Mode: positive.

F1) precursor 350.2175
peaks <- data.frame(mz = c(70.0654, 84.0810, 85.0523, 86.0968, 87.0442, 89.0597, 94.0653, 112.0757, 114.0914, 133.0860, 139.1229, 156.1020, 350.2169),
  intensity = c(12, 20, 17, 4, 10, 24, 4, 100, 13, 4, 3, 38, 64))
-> Ion formula probably C16H32NO7+. Another ion of the same compound would help confirm this. Eluted at 2.7 min.
Fragment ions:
  m/z 350.2169 C16H32NO7+ precursor
  m/z 156.1020 C8H14NO2+
  m/z 133.0860 C6H13O3+
  m/z 114.0914 C6H12NO+
  m/z 112.0757 C6H10NO+
  m/z 89.0597 C4H9O2+
  m/z 87.0442 C4H7O2+
  m/z 84.0810 C5H10N+
  m/z 70.0654 C4H8N+

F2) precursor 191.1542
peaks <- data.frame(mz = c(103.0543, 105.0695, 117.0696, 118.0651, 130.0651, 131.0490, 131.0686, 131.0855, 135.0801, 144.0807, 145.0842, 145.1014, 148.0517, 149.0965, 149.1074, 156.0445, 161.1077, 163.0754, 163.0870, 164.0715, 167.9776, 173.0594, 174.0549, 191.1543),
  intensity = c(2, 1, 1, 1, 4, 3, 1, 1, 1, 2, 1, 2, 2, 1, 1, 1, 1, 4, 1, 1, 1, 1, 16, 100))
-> Ion formula probably C12H19N2+. Another ion of the same compound would help confirm this. Eluted at 2.7 min.

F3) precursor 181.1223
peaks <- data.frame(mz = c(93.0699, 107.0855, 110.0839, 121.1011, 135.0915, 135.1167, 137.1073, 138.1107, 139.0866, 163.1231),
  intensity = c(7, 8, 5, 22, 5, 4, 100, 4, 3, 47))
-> Ion formula probably C11H17O2+. Some main peaks are unassigned, so the spectrum may be mixed. Eluted at 2.6 min.

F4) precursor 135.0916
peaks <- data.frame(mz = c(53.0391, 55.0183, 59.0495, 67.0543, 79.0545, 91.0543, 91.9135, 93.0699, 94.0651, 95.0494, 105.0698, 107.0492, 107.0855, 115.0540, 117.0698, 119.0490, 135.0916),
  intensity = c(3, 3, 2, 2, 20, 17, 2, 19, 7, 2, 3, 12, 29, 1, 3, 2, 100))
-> The ion is C8H11N2+. Eluted at 2.6 min.
Fragment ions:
  m/z 135.0916 C8H11N2+ precursor
  m/z 94.0651 C6H8N+ loss of C2H3N
  m/z 93.0699 C7H9+ loss of CH2N2
  m/z 91.0543 C7H7+ loss of CH4N2
  m/z 79.0545 C6H7+ loss of C2H4N2
  m/z 67.0543 C5H7+ loss of C3H4N2
  m/z 53.0391 C4H5+ loss of C4H6N2

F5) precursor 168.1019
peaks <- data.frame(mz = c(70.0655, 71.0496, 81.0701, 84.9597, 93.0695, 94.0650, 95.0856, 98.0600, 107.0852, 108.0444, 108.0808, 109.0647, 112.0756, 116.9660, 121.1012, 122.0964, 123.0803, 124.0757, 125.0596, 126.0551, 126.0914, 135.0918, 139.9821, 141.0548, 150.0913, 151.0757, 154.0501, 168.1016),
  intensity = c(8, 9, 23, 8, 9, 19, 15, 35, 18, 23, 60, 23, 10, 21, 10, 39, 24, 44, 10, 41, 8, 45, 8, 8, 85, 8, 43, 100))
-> Ion C9H14NO2+, likely [M+H]+ of C9H13NO2; structure open. Eluted at 2.6 min.
Ranked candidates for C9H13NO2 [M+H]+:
  Azaspirodecanedione, O=C1CC2(CCCC2)CC(=O)N1, p=0.16
  1-(4-hydroxy-2,6-dimethyl-5,6-dihydropyridin-3-yl)ethanone, CC(=O)C1=C(O)CC(C)N=C1C, p=0.03
  something else, p=0.81
Fragment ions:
  m/z 168.1016 C9H14NO2+ precursor
  m/z 151.0757 C9H11O2+ loss of NH3
  m/z 150.0913 C9H12NO+ loss of H2O
  m/z 126.0914 C7H12NO+ loss of C2H2O
  m/z 126.0551 C6H8NO2+ loss of C3H6
  m/z 125.0596 C7H9O2+ loss of C2H5N
  m/z 124.0757 C7H10NO+ loss of C2H4O
  m/z 123.0803 C8H11O+ loss of CH3NO
  m/z 122.0964 C8H12N+ loss of CH2O2
  m/z 112.0756 C6H10NO+ loss of C3H4O
  m/z 109.0647 C7H9O+ loss of C2H5NO
  m/z 108.0808 C7H10N+ loss of C2H4O2
  m/z 108.0444 C6H6NO+ loss of C3H8O
  m/z 107.0852 C8H11+ loss of CH3NO2
  m/z 98.0600 C5H8NO+ loss of C4H6O
  m/z 95.0856 C7H11+ loss of C2H3NO2
  m/z 94.0650 C6H8N+ loss of C3H6O2
  m/z 93.0695 C7H9+ loss of C2H5NO2
  m/z 81.0701 C6H9+ loss of C3H5NO2
  m/z 71.0496 C4H7O+ loss of C5H7NO
  m/z 70.0655 C4H8N+ loss of C5H6O2

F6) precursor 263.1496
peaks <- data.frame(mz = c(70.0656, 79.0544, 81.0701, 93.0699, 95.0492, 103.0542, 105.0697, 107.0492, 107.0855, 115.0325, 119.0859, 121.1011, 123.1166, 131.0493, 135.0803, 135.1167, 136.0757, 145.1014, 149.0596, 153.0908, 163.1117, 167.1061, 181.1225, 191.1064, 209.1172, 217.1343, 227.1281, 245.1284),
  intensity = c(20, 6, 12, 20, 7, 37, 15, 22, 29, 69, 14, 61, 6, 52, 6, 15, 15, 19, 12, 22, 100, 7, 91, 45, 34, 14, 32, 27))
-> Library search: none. No formula scored well. Neutral losses: 2 H2O to 227.1281, 3 H2O to 209.1172. Fragments with one fitting formula: 136.0757 C8H10NO+, 123.1166 C9H15+, 81.0701 C6H9+, 70.0656 C4H8N+. Commonly read as 70.0656 (proline immonium), though other structures fit. Eluted at 2.6 min.

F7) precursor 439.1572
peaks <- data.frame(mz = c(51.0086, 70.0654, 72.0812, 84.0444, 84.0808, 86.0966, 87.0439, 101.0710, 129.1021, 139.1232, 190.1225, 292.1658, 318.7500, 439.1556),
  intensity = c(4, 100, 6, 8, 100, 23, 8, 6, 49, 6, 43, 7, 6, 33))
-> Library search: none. Formula candidates: C17H23N6O8+ (score 0.24, explains 92%). Fragments with one fitting formula: 139.1232 C8H15N2+, 129.1021 C6H13N2O+, 101.0710 C4H9N2O+, 87.0439 C4H7O2+, 86.0966 C5H12N+, 84.0808 C5H10N+, 84.0444 C4H6NO+, 72.0812 C4H10N+, 70.0654 C4H8N+. Commonly read as 86.0966 (leucine or isoleucine immonium), 84.0808 (lysine or pipecolate immonium), 70.0654 (proline immonium), though other structures fit. Eluted at 2.7 min.

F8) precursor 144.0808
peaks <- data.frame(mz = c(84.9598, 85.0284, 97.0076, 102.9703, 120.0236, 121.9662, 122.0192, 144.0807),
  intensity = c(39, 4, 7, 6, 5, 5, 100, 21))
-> Ion formula probably C10H10N+. Another ion of the same compound would help confirm this. Some main peaks are unassigned, so the spectrum may be mixed. Eluted at 2.7 min.

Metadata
Sample origin: Homo sapiens
Instrument: Q Exactive
Preparation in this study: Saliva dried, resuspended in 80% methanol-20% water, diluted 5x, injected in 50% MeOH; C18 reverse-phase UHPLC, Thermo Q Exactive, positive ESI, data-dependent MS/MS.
Time: 19:00 h
Extract: 80% methanol
Material: saliva
Title: SEED - Saliva Dataset
